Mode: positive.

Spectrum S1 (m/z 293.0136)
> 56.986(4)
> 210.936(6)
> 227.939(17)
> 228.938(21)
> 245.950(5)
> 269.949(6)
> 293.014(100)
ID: Tentative composition C9H10N4NaO2S2+. Another ion of the same compound would help confirm this. Retention time: 339 s.

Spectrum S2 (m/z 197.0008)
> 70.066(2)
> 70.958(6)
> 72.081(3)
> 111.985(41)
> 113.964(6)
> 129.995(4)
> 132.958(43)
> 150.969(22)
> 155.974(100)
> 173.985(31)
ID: Reads as inorganic or metal-containing ion. Estimated probability 0.80. Retention time: 312 s.

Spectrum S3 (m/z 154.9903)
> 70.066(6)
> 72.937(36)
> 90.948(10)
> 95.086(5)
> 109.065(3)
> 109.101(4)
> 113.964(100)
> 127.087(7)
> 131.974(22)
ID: Reads as inorganic or metal-containing ion. Estimated probability 0.80. Retention time: 328 s.

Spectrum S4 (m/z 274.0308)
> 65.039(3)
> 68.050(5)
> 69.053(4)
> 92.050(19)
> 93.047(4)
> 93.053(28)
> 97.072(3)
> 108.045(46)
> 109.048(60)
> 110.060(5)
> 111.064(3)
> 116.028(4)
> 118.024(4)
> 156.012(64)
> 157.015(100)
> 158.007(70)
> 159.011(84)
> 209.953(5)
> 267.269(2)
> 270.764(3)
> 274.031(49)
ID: No annotation. Retention time: 335 s.

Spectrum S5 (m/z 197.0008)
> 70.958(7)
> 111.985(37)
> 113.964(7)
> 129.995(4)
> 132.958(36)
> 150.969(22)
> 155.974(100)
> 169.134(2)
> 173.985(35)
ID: Reads as inorganic or metal-containing ion. Estimated probability 0.80. Retention time: 334 s.

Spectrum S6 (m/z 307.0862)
> 65.039(3) "C5H5+"
> 93.034(3) "C6H5O+"
> 108.045(3) "C6H6NO+"
> 118.060(1)
> 120.044(6) "C7H6NO+ from *c1ccc(NC=O)cc1"
> 122.072(2) "C6H8N3+ from *Nc1nc(C)cc(C)n1"
> 123.079(8) "C6H9N3+•"
> 124.087(27) "C6H10N3+ from *Nc1nc(C)cc(C)n1"
> 136.039(8) "C7H6NO2+"
> 138.055(2) "C7H8NO2+"
> 148.051(6) "C7H6N3O+"
> 184.006(19) "C7H6NO3S+ from *S(=O)(=O)c1ccc(NC=O)cc1"
> 186.033(1) "C6H8N3O2S+ from *S(=O)(=O)Nc1nc(C)cc(C)n1"
> 204.044(33) "C6H10N3O3S+"
> 241.109(11) "C13H13N4O+"
> 307.086(100) "C13H15N4O3S+ (precursor)"
ID: Likely Cc1cc(C)nc(NS(=O)(=O)c2ccc(NC=O)cc2)n1 (C13H14N4O3S, [M+H]+). Class: Benzene and substituted derivatives. Estimated probability 0.73. Retention time: 314 s.
Chance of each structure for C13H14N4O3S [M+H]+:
Cc1cc(C)nc(NS(=O)(=O)c2ccc(NC=O)cc2)n1 (0.73)
none of these (0.27)

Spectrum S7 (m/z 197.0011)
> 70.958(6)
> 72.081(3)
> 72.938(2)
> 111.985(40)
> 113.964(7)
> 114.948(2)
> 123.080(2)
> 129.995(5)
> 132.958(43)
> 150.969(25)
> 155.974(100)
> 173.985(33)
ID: Reads as inorganic or metal-containing ion. Estimated probability 0.80. Retention time: 317 s.

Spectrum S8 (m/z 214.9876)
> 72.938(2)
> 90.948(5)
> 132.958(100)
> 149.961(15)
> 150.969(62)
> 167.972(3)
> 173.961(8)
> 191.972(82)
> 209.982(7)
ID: Reads as inorganic or metal-containing ion. Estimated probability 0.80. Retention time: 320 s.

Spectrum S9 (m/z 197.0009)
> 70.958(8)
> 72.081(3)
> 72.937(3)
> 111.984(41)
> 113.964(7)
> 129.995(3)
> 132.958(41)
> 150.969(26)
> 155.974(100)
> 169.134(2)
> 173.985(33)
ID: Reads as inorganic or metal-containing ion. Estimated probability 0.80. Retention time: 327 s.

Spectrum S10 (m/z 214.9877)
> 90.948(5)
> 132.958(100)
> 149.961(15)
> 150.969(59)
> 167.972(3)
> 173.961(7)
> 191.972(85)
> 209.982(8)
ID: Reads as inorganic or metal-containing ion. Estimated probability 0.80. Retention time: 325 s.

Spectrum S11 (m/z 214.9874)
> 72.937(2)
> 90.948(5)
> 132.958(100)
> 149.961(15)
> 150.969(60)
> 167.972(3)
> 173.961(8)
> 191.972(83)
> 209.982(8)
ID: Reads as inorganic or metal-containing ion. Estimated probability 0.80. Retention time: 336 s.

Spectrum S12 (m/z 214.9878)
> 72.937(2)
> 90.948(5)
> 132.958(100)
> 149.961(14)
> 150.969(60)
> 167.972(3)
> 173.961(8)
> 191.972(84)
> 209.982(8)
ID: Reads as inorganic or metal-containing ion. Estimated probability 0.80. Retention time: 312 s.

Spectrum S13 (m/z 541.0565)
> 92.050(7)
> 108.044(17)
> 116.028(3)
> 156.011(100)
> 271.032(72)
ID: Possibly a dimer of the ion at 271.032. Retention time: 340 s.

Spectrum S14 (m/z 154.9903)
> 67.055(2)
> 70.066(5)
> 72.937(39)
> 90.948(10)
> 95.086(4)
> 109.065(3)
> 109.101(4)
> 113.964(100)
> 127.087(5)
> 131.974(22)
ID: Reads as inorganic or metal-containing ion. Estimated probability 0.80. Retention time: 333 s.

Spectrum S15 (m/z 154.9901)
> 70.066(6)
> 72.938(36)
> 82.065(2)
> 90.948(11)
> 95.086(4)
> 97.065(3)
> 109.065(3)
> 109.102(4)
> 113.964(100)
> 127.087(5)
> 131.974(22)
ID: Reads as inorganic or metal-containing ion. Estimated probability 0.80. Retention time: 318 s.

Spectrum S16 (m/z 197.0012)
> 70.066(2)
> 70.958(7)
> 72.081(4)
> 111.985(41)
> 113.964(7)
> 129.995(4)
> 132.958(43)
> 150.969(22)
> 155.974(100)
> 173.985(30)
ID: Reads as inorganic or metal-containing ion. Estimated probability 0.80. Retention time: 339 s.

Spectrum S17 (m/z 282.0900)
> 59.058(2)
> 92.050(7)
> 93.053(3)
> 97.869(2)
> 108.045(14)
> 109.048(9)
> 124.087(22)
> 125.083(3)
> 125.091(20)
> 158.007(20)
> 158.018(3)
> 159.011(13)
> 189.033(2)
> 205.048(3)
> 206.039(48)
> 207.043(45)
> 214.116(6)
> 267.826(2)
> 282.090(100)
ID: Unassigned. Retention time: 313 s.

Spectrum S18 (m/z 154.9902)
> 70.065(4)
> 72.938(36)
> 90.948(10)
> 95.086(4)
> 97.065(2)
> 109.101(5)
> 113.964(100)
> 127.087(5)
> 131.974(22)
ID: Reads as inorganic or metal-containing ion. Estimated probability 0.80. Retention time: 312 s.

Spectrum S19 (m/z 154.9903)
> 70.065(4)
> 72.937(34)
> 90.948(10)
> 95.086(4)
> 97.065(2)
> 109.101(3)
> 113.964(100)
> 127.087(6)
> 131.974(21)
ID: Reads as inorganic or metal-containing ion. Estimated probability 0.80. Retention time: 340 s.

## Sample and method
MS platform: Q Exactive
Study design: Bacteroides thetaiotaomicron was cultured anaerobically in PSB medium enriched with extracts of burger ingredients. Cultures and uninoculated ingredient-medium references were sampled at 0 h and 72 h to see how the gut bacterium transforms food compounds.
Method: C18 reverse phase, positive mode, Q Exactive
Run type: pooled QC
Dataset: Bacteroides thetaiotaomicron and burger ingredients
